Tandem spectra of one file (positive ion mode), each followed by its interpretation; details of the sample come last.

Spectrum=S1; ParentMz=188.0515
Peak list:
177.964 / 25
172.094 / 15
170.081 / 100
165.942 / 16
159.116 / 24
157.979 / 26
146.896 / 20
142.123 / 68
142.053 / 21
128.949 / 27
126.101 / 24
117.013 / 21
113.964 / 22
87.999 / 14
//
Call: No confident match or formula. Eluted at 41 s.

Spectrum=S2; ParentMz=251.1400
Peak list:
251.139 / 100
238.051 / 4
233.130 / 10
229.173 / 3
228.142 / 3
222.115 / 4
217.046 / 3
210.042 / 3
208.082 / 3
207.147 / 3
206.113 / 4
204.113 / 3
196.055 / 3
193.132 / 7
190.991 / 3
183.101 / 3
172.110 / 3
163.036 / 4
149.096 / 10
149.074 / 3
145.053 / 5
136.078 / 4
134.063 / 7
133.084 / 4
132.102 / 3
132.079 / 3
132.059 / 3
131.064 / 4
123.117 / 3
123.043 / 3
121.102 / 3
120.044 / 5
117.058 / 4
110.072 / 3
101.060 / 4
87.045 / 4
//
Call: Ion formula probably C13H19N2O3+. A better scan would help confirm this. Eluted at 137 s.

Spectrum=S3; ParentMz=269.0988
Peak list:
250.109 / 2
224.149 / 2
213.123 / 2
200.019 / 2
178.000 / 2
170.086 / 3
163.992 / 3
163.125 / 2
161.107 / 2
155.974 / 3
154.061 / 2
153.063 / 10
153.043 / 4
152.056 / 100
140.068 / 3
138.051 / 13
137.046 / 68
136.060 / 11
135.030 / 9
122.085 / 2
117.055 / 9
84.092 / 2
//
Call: By mass alone: 137.046 C5H5N4O+, 135.030 C5H3N4O+, 117.055 C5H9O3+. Eluted at 43 s.

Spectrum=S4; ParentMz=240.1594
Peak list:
240.155 / 24
223.151 / 6
222.149 / 13 "C13H20NO2+ (loss of H2O)"
221.160 / 2
206.127 / 10
205.122 / 100 "C13H17O2+ (loss of H2O + NH3)"
182.050 / 3
177.088 / 5
163.076 / 36 "C10H11O2+ (*Cc1ccc(C(C)C(=O)O)cc1)"
160.123 / 6
159.117 / 24 "C12H15+ (loss of CH7NO3)"
147.085 / 3
119.086 / 5 "C9H11+"
118.081 / 2
117.071 / 5 "C9H9+"
115.054 / 3
//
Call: [M+NH4]+ of C13H18O3, probably 2-Hydroxyibuprofen, CC(C(=O)O)c1ccc(CC(C)(C)O)cc1. Class: Phenylpropanoic acids. Confidence 0.80. Eluted at 219 s.
Structure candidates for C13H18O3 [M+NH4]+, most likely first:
  2-Hydroxyibuprofen, CC(C(=O)O)c1ccc(CC(C)(C)O)cc1: 0.80
  not listed: 0.20

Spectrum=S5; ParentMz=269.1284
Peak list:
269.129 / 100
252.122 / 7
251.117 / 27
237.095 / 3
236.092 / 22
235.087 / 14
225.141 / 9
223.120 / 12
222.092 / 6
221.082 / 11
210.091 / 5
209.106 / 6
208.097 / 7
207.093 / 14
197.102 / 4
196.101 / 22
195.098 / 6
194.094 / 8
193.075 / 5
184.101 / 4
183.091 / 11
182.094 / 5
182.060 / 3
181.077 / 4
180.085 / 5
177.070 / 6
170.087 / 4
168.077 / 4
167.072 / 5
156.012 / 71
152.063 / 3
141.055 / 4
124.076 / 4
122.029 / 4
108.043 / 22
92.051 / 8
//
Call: Ion formula probably C16H17N2O2+. Eluted at 165 s.

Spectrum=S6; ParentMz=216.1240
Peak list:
201.077 / 6
199.096 / 8 "C10H15O4+ (loss of NH3)"
198.117 / 5
197.246 / 5
197.089 / 8
193.000 / 8
186.112 / 5 "C9H16NO3+ (loss of CH2O)"
174.110 / 11
169.097 / 6
169.076 / 10
155.059 / 10
154.064 / 5
151.079 / 5
146.040 / 6
145.084 / 6
144.081 / 100 "C10H10N+ (loss of H8O4)"
143.998 / 6
141.106 / 5
133.097 / 6
126.057 / 7
122.099 / 7
113.063 / 16
87.044 / 15 "C4H7O2+"
86.061 / 8 "C4H8NO+"
85.066 / 5
//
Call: Ion formula probably C10H18NO4+. A better scan would help confirm this. Confidence 0.63. Eluted at 140 s.

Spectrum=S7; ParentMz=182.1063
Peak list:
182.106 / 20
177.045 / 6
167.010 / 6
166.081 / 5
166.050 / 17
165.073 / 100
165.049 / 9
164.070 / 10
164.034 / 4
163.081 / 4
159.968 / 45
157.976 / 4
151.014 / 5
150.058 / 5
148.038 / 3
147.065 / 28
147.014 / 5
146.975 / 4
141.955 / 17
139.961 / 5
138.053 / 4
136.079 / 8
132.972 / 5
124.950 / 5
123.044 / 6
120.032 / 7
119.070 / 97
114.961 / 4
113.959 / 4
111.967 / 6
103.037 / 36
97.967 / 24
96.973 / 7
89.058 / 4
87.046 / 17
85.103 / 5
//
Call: By mass alone: 123.044 C7H7O2+. Eluted at 43 s.

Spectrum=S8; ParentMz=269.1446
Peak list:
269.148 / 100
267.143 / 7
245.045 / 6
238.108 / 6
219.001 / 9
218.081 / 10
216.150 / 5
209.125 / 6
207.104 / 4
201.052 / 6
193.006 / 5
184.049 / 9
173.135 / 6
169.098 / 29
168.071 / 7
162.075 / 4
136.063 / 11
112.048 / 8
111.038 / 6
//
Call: Losses from the precursor: C2H4O2 to 209.125. Eluted at 112 s.

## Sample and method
Organism or sample type: Homo sapiens
Mass spectrometer: maXis
Study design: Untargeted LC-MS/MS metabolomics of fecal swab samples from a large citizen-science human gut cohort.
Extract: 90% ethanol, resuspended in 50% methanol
Clinical group: unhealthy (not otherwise specified)
Material: feces
Data set: AmericanGut3K dataset
Keywords: Fecal
MassIVE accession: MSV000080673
